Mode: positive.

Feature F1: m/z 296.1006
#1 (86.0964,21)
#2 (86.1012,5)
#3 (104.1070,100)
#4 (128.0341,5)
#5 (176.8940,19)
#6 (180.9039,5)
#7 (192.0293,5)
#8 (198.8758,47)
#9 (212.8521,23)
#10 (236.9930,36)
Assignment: Fragments with one fitting formula: 128.0341 C5H6NO3+, 104.1070 C5H14NO+, 86.0964 C5H12N+. No formula scored well. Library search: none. Retention time: 17 s.

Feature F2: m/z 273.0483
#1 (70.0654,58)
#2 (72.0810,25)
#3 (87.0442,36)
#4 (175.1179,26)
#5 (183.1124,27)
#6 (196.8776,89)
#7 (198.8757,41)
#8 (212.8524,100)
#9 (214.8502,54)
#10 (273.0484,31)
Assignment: Fragments with one fitting formula: 87.0442 C4H7O2+, 72.0810 C4H10N+, 70.0654 C4H8N+. No formula scored well. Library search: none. Retention time: 18 s.

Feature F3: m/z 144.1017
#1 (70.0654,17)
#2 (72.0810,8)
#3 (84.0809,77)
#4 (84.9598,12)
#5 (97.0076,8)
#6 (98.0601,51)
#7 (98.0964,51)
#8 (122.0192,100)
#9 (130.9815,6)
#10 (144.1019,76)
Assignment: Composition C7H14NO2+; not identified further. Confidence 1.00. Retention time: 23 s.
Peak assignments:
- 70.0654 C4H8N+
- 72.0810 C4H10N+
- 84.0809 C5H10N+
- 98.0601 C5H8NO+
- 98.0964 C6H12N+
- 144.1019 C7H14NO2+ precursor

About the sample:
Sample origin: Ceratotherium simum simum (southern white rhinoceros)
MS platform: Q Exactive
Preparation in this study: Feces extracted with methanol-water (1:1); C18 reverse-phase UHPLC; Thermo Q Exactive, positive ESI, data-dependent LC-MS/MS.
Latitude and longitude as deposited: 32.88 N, 117.23 W
Extract: methanol-water (1:1)
Material: feces
Health: healthy
Setting: zoo
Method: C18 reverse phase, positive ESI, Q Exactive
Sex: female
Project: SD Zoo - Rhino fecal samples 2019
Keywords: Rhino, fecal
